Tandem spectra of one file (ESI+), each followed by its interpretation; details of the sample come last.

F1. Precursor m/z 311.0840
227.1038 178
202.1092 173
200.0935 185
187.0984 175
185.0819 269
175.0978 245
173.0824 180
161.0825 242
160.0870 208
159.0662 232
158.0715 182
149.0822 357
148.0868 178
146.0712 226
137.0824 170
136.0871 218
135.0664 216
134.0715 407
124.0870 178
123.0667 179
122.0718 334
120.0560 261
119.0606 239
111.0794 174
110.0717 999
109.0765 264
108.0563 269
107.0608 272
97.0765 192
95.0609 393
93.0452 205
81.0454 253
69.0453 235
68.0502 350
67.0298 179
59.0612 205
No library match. Formula: undetermined. Fragments with one fitting formula: 109.0765 C6H9N2+, 97.0765 C5H9N2+, 95.0609 C5H7N2+, 81.0454 C4H5N2+, 69.0453 C3H5N2+, 68.0502 C4H6N+, 67.0298 C3H3N2+, 59.0612 C2H7N2+. Eluted at 11.2 min.

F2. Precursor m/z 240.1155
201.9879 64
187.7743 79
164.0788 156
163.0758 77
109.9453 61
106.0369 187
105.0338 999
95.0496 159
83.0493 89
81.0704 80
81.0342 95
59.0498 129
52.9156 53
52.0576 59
Best ion formula, uncertain: C13H19ClNO+. Eluted at 6.7 min.
Annotated peaks: m/z 105.0338 C7H5O+; m/z 95.0496 C6H7O+; m/z 83.0493 C5H7O+; m/z 81.0704 C6H9+; m/z 81.0342 C5H5O+; m/z 59.0498 C3H7O+

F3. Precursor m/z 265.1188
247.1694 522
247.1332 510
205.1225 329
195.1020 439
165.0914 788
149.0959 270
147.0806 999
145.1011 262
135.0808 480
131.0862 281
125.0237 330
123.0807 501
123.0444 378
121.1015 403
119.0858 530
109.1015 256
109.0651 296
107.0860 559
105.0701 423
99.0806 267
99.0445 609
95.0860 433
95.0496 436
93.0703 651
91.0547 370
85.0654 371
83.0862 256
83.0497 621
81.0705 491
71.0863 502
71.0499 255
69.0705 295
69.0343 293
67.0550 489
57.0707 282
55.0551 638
Best ion formula, uncertain: C13H17N2O4+. Eluted at 6.1 min.
Annotated peaks: m/z 195.1020 C11H15O3+ loss of C2H2N2O; m/z 165.0914 C10H13O2+; m/z 149.0959 C10H13O+; m/z 147.0806 C10H11O+; m/z 145.1011 C11H13+; m/z 135.0808 C9H11O+; m/z 131.0862 C10H11+; m/z 125.0237 C6H5O3+; m/z 123.0807 C8H11O+; m/z 123.0444 C7H7O2+; m/z 121.1015 C9H13+; m/z 119.0858 C9H11+; m/z 109.1015 C8H13+; m/z 109.0651 C7H9O+; m/z 107.0860 C8H11+; m/z 105.0701 C8H9+; m/z 99.0806 C6H11O+; m/z 99.0445 C5H7O2+; m/z 95.0860 C7H11+; m/z 95.0496 C6H7O+; m/z 93.0703 C7H9+; m/z 91.0547 C7H7+; m/z 85.0654 C5H9O+; m/z 83.0862 C6H11+; m/z 83.0497 C5H7O+; m/z 81.0705 C6H9+; m/z 71.0863 C5H11+; m/z 71.0499 C4H7O+; m/z 69.0705 C5H9+; m/z 69.0343 C4H5O+; m/z 67.0550 C5H7+; m/z 57.0707 C4H9+; m/z 55.0551 C4H7+

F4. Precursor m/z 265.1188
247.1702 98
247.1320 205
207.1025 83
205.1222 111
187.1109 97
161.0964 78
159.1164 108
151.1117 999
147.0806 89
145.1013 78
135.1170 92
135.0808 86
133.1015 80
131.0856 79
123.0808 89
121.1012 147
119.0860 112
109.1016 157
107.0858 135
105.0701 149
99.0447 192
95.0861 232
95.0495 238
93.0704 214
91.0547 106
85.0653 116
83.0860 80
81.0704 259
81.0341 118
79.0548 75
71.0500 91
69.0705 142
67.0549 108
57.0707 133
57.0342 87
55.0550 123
Composition C13H17N2O4+; not identified further. A better scan would help confirm this. Eluted at 6.7 min.
Annotated peaks: m/z 207.1025 C12H15O3+ loss of CH2N2O; m/z 161.0964 C11H13O+; m/z 159.1164 C12H15+; m/z 151.1117 C10H15O+; m/z 147.0806 C10H11O+; m/z 145.1013 C11H13+; m/z 135.1170 C10H15+; m/z 135.0808 C9H11O+; m/z 133.1015 C10H13+; m/z 131.0856 C10H11+; m/z 123.0808 C8H11O+; m/z 121.1012 C9H13+; m/z 119.0860 C9H11+; m/z 109.1016 C8H13+; m/z 107.0858 C8H11+; m/z 105.0701 C8H9+; m/z 99.0447 C5H7O2+; m/z 95.0861 C7H11+; m/z 95.0495 C6H7O+; m/z 93.0704 C7H9+; m/z 91.0547 C7H7+; m/z 85.0653 C5H9O+; m/z 83.0860 C6H11+; m/z 81.0704 C6H9+; m/z 81.0341 C5H5O+; m/z 79.0548 C6H7+; m/z 71.0500 C4H7O+; m/z 69.0705 C5H9+; m/z 67.0549 C5H7+; m/z 57.0707 C4H9+; m/z 57.0342 C3H5O+; m/z 55.0550 C4H7+

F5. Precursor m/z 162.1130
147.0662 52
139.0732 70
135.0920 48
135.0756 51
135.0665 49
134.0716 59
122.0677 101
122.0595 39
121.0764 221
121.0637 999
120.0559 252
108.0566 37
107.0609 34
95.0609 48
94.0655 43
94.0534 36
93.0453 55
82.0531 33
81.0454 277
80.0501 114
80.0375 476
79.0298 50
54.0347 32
Composition C7H16NO3+; not identified further. A better scan would help confirm this. Some main peaks are unassigned, so the spectrum may be mixed. Eluted at 9.9 min.

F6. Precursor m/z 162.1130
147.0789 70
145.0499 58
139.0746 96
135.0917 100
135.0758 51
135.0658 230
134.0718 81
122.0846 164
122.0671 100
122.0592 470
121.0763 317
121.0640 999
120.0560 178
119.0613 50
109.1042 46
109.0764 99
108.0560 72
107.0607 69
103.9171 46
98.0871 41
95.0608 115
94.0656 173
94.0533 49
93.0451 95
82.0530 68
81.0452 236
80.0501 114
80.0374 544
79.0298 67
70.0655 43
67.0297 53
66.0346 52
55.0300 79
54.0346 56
Composition C7H16NO3+; not identified further. A better scan would help confirm this. Some main peaks are unassigned, so the spectrum may be mixed. Eluted at 10.9 min.

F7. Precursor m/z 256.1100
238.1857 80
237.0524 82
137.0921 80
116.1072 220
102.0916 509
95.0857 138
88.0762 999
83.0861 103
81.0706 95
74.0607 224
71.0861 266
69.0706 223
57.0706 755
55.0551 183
Best ion formula, uncertain: C13H19ClNO2+. A better scan would help confirm this. Eluted at 7.7 min.
Annotated peaks: m/z 116.1072 C6H14NO+; m/z 102.0916 C5H12NO+; m/z 95.0857 C7H11+; m/z 88.0762 C4H10NO+; m/z 83.0861 C6H11+; m/z 81.0706 C6H9+; m/z 74.0607 C3H8NO+; m/z 71.0861 C5H11+; m/z 69.0706 C5H9+; m/z 57.0706 C4H9+; m/z 55.0551 C4H7+

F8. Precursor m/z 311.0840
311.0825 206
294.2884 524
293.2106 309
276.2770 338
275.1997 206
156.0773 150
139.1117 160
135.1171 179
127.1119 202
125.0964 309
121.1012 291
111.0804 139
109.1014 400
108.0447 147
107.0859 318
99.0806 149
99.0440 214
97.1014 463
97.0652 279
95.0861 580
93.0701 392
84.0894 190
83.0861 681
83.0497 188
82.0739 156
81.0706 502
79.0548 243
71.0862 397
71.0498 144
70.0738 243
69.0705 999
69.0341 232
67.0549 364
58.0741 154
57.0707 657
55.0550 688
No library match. Formula: undetermined. Fragments with one fitting formula: 109.1014 C8H13+, 107.0859 C8H11+, 97.1014 C7H13+, 95.0861 C7H11+, 93.0701 C7H9+, 83.0861 C6H11+, 83.0497 C5H7O+, 81.0706 C6H9+, 79.0548 C6H7+, 71.0862 C5H11+, 71.0498 C4H7O+, 69.0705 C5H9+, 69.0341 C4H5O+, 67.0549 C5H7+, 57.0707 C4H9+, 55.0550 C4H7+. Eluted at 8.6 min.

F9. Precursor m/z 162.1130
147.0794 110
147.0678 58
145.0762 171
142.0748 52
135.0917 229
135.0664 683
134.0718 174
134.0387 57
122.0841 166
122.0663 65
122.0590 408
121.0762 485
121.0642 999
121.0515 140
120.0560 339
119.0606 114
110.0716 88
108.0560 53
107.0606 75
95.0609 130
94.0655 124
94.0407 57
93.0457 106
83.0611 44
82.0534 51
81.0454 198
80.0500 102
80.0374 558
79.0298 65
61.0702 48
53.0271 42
Best ion formula, uncertain: C7H16NO3+. This spectrum alone may not be enough to confirm it. Eluted at 11.5 min.

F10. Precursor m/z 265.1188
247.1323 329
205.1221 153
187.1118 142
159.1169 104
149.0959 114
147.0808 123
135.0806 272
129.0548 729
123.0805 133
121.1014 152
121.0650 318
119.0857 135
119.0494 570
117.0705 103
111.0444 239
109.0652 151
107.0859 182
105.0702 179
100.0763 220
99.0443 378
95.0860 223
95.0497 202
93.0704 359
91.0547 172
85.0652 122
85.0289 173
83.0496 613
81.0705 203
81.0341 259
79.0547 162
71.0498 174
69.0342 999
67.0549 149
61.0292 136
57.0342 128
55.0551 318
Best ion formula, uncertain: C13H17N2O4+. Eluted at 5.2 min.
Annotated peaks: m/z 159.1169 C12H15+; m/z 149.0959 C10H13O+; m/z 147.0808 C10H11O+; m/z 135.0806 C9H11O+; m/z 129.0548 C6H9O3+; m/z 123.0805 C8H11O+; m/z 121.1014 C9H13+; m/z 121.0650 C8H9O+; m/z 119.0857 C9H11+; m/z 119.0494 C8H7O+; m/z 117.0705 C9H9+; m/z 111.0444 C6H7O2+; m/z 109.0652 C7H9O+; m/z 107.0859 C8H11+; m/z 105.0702 C8H9+; m/z 100.0763 C5H10NO+; m/z 99.0443 C5H7O2+; m/z 95.0860 C7H11+; m/z 95.0497 C6H7O+; m/z 93.0704 C7H9+; m/z 91.0547 C7H7+; m/z 85.0652 C5H9O+; m/z 85.0289 C4H5O2+; m/z 83.0496 C5H7O+; m/z 81.0705 C6H9+; m/z 81.0341 C5H5O+; m/z 79.0547 C6H7+; m/z 71.0498 C4H7O+; m/z 69.0342 C4H5O+; m/z 67.0549 C5H7+; m/z 61.0292 C2H5O2+; m/z 57.0342 C3H5O+; m/z 55.0551 C4H7+

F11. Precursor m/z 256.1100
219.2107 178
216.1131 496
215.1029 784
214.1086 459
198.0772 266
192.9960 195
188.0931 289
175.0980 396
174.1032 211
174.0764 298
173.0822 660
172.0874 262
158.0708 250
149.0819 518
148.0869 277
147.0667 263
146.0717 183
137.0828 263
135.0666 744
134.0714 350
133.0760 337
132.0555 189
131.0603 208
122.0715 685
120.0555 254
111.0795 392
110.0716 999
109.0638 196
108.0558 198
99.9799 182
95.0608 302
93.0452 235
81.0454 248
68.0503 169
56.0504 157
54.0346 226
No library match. Formula: undetermined. Fragments with one fitting formula: 133.0760 C8H9N2+, 95.0608 C5H7N2+, 81.0454 C4H5N2+, 68.0503 C4H6N+, 56.0504 C3H6N+, 54.0346 C3H4N+. Eluted at 11.3 min.

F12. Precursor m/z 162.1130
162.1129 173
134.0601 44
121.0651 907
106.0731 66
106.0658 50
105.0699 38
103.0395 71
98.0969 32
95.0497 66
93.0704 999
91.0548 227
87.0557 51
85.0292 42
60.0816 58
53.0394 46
Composition C7H16NO3+; not identified further. Eluted at 5.2 min.

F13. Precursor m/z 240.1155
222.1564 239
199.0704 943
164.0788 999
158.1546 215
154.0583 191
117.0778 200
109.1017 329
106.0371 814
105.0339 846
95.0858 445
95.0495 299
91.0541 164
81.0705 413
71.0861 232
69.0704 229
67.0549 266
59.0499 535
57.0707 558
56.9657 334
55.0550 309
Best ion formula, uncertain: C13H19ClNO+. Eluted at 5.1 min.
Annotated peaks: m/z 109.1017 C8H13+; m/z 105.0339 C7H5O+; m/z 95.0858 C7H11+; m/z 95.0495 C6H7O+; m/z 91.0541 C7H7+; m/z 81.0705 C6H9+; m/z 71.0861 C5H11+; m/z 69.0704 C5H9+; m/z 67.0549 C5H7+; m/z 59.0499 C3H7O+; m/z 57.0707 C4H9+; m/z 55.0550 C4H7+

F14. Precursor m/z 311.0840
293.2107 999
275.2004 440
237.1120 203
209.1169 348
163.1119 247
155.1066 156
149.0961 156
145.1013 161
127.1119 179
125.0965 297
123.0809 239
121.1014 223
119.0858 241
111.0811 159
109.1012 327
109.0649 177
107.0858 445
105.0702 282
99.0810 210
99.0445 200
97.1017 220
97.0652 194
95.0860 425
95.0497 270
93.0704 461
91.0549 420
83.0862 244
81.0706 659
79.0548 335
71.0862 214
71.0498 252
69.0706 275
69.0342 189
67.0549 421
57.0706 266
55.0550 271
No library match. Formula: undetermined. Fragments with one fitting formula: 145.1013 C11H13+, 119.0858 C9H11+, 111.0811 C7H11O+, 109.1012 C8H13+, 107.0858 C8H11+, 105.0702 C8H9+, 99.0810 C6H11O+, 97.1017 C7H13+, 95.0860 C7H11+, 93.0704 C7H9+, 91.0549 C7H7+, 83.0862 C6H11+, 81.0706 C6H9+, 79.0548 C6H7+, 71.0862 C5H11+, 71.0498 C4H7O+, 69.0706 C5H9+, 69.0342 C4H5O+, 67.0549 C5H7+, 57.0706 C4H9+, 55.0550 C4H7+. Often a marker: 91.0549 (benzyl or tropylium); isomers are possible. Eluted at 5.4 min.

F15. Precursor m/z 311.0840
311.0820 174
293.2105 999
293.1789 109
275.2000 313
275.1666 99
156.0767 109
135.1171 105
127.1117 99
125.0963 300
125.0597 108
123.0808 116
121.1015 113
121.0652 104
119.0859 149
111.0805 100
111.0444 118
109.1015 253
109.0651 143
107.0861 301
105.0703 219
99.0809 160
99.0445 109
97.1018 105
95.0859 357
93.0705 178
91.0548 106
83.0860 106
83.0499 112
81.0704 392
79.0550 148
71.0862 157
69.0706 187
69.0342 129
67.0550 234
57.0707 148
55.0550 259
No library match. Formula: undetermined. Fragments with one fitting formula: 119.0859 C9H11+, 109.1015 C8H13+, 107.0861 C8H11+, 105.0703 C8H9+, 97.1018 C7H13+, 95.0859 C7H11+, 93.0705 C7H9+, 91.0548 C7H7+, 83.0860 C6H11+, 83.0499 C5H7O+, 81.0704 C6H9+, 79.0550 C6H7+, 71.0862 C5H11+, 69.0706 C5H9+, 69.0342 C4H5O+, 67.0550 C5H7+, 57.0707 C4H9+, 55.0550 C4H7+. Eluted at 6.2 min.

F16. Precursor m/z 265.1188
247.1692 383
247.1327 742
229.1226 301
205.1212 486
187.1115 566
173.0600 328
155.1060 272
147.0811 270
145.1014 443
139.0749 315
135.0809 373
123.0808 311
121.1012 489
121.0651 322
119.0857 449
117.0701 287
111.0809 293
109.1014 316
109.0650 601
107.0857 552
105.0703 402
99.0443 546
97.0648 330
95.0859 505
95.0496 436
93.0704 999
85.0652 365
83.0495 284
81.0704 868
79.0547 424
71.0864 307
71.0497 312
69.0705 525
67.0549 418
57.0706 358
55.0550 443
[M+H]+ of C13H16N2O4, probably Phenylacetylglutamine, NC(=O)CCC(NC(=O)Cc1ccccc1)C(=O)O. Class: Carboxylic acids and derivatives. A better scan would help confirm this. Eluted at 8.1 min.
Annotated peaks: m/z 173.0600 C11H9O2+ loss of C2H8N2O2; m/z 155.1060 C9H15O2+; m/z 147.0811 C10H11O+; m/z 145.1014 C11H13+; m/z 139.0749 C8H11O2+; m/z 135.0809 C9H11O+; m/z 123.0808 C8H11O+; m/z 121.1012 C9H13+; m/z 121.0651 C8H9O+ from *C(=O)Cc1ccccc1; m/z 119.0857 C9H11+; m/z 117.0701 C9H9+; m/z 111.0809 C7H11O+; m/z 109.1014 C8H13+; m/z 109.0650 C7H9O+; m/z 107.0857 C8H11+; m/z 105.0703 C8H9+; m/z 99.0443 C5H7O2+; m/z 97.0648 C6H9O+; m/z 95.0859 C7H11+; m/z 95.0496 C6H7O+; m/z 93.0704 C7H9+ from *Cc1ccccc1; m/z 85.0652 C5H9O+; m/z 83.0495 C5H7O+; m/z 81.0704 C6H9+; m/z 79.0547 C6H7+ from *c1ccccc1; m/z 71.0864 C5H11+; m/z 71.0497 C4H7O+; m/z 69.0705 C5H9+; m/z 67.0549 C5H7+; m/z 57.0706 C4H9+; m/z 55.0550 C4H7+
Ranked candidates for C13H16N2O4 [M+H]+: Phenylacetylglutamine, NC(=O)CCC(NC(=O)Cc1ccccc1)C(=O)O: 75%; other: 25%

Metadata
Source given for the study: chemicals
MS platform: Q Exactive Plus
Dose: 0.00001 uM
Setting: Metal surface
Material: hydroxybupropion
Time: 20160 min
Project: Swabbing Project Massive Documents data
Accession: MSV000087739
